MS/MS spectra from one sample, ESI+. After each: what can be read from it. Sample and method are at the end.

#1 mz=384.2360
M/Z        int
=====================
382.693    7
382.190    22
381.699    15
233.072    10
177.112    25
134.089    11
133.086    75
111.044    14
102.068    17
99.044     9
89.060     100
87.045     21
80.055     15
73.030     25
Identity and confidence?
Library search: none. No formula scored well. Small ions: 111.044 C6H7O2+, 89.060 C4H9O2+. Possible markers: 89.060 (polyethylene glycol unit). Eluted at 4.4 min.

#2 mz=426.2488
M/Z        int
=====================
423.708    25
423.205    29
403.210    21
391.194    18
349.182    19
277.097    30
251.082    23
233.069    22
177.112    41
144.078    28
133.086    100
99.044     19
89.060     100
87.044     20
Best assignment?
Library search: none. Tentative formulas, best first: C22H36NO7+, score 0.51. Under C22H36NO7+: fragment formulas: 99.044 C5H7O2+, 89.060 C4H9O2+, 87.044 C4H7O2+. Eluted at 4.4 min.

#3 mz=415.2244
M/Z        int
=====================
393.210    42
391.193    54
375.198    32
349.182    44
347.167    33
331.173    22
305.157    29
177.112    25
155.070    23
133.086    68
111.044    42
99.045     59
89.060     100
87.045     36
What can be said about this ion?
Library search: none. No formula scored well. Small ions: 111.044 C6H7O2+, 99.045 C5H7O2+, 89.060 C4H9O2+. Possible markers: 89.060 (polyethylene glycol unit). Eluted at 4.3 min.

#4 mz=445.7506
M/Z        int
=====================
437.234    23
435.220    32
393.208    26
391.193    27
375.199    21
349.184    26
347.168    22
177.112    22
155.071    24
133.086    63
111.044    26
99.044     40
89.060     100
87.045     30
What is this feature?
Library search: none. No formula scored well. Small ions: 111.044 C6H7O2+, 99.044 C5H7O2+, 89.060 C4H9O2+. Possible markers: 89.060 (polyethylene glycol unit). Eluted at 4.4 min.

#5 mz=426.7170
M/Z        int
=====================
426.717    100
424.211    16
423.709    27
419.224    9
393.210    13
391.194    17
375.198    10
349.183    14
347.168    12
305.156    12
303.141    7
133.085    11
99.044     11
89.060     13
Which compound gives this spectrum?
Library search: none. No formula scored well. Small ions: 99.044 C5H7O2+, 89.060 C4H9O2+. Possible markers: 89.060 (polyethylene glycol unit). Eluted at 4.3 min.

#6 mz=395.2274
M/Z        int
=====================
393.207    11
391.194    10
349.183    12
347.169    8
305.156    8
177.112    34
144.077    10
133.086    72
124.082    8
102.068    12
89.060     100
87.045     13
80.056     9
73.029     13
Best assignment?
Likely magnesium adduct ion: MgC18H33N3O5+. Confidence 0.52. Eluted at 4.4 min.

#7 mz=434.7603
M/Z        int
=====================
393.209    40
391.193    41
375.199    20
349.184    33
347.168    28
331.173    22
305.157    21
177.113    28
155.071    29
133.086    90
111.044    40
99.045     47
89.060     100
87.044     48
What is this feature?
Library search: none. No formula scored well. Small ions: 111.044 C6H7O2+, 99.045 C5H7O2+, 89.060 C4H9O2+, 87.044 C4H7O2+. Possible markers: 89.060 (polyethylene glycol unit). Eluted at 4.4 min.

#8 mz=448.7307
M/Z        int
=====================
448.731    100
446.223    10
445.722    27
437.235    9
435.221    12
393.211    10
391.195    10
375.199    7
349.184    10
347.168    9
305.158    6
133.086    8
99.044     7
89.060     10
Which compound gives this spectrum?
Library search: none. No formula scored well. Small ions: 99.044 C5H7O2+, 89.060 C4H9O2+. Possible markers: 89.060 (polyethylene glycol unit). Eluted at 4.4 min.

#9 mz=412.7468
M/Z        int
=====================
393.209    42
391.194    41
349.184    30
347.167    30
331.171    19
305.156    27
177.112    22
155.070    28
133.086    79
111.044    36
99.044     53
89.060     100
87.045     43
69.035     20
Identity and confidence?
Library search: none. No formula scored well. Small ions: 111.044 C6H7O2+, 99.044 C5H7O2+, 89.060 C4H9O2+, 87.045 C4H7O2+. Possible markers: 89.060 (polyethylene glycol unit). Eluted at 4.3 min.

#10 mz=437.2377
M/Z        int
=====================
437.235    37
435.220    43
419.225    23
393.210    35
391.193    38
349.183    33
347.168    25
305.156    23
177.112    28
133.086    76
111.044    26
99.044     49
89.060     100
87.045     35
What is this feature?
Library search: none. No formula scored well. Small ions: 111.044 C6H7O2+, 99.044 C5H7O2+, 89.060 C4H9O2+, 87.045 C4H7O2+. Possible markers: 89.060 (polyethylene glycol unit). Eluted at 4.4 min.

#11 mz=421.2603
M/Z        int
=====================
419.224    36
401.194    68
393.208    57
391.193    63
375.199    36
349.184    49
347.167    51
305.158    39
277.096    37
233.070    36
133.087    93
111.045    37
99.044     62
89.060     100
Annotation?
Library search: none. No formula scored well. Small ions: 111.045 C6H7O2+, 99.044 C5H7O2+, 89.060 C4H9O2+. Possible markers: 89.060 (polyethylene glycol unit). Eluted at 4.3 min.

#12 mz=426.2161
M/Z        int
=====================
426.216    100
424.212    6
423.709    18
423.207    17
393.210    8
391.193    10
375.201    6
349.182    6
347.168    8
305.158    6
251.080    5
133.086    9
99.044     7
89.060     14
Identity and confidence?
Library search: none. No formula scored well. Small ions: 99.044 C5H7O2+, 89.060 C4H9O2+. Possible markers: 89.060 (polyethylene glycol unit). Eluted at 4.3 min.

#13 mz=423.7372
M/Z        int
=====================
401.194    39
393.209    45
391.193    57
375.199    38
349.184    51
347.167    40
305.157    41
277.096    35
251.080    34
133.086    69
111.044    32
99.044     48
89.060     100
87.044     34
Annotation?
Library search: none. No formula scored well. Small ions: 111.044 C6H7O2+, 99.044 C5H7O2+, 89.060 C4H9O2+, 87.044 C4H7O2+. Possible markers: 89.060 (polyethylene glycol unit). Eluted at 4.3 min.

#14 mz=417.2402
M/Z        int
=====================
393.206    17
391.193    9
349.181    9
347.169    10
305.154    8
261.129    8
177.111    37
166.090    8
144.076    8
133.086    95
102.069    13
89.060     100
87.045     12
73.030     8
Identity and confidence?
Likely magnesium adduct ion: MgC13H37N4O9+. Confidence 0.59. Eluted at 4.4 min.

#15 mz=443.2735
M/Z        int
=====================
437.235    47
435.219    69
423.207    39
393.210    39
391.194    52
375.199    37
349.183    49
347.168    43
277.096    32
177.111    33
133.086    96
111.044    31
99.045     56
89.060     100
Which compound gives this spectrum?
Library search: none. No formula scored well. Small ions: 111.044 C6H7O2+, 99.045 C5H7O2+, 89.060 C4H9O2+. Possible markers: 89.060 (polyethylene glycol unit). Eluted at 4.4 min.

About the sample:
Organism or sample type: Mus musculus
Mass spectrometer: maXis
Preparation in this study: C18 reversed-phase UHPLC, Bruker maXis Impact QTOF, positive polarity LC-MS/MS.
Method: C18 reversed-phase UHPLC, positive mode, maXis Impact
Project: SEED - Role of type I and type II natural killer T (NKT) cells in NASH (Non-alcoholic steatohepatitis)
Tags: metabolomics, Non-alcoholic steatohepatitis
